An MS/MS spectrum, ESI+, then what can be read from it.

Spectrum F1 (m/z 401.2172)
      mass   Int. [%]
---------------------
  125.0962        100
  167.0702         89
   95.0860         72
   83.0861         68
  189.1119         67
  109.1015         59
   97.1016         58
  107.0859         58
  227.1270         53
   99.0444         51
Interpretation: Tentative composition C20H33O8+. Confidence 0.81. It comes off at 3.9 min.
Peak assignments: 83.0861 = C6H11+ | 95.0860 = C7H11+ | 97.1016 = C7H13+ | 99.0444 = C5H7O2+ | 107.0859 = C8H11+ | 109.1015 = C8H13+ | 167.0702 = C9H11O3+ | 189.1119 = C9H17O4+ | 227.1270 = C12H19O4+

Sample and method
Sample origin: Homo sapiens
Acquired on: Q Exactive
Material: skin swab
Dataset: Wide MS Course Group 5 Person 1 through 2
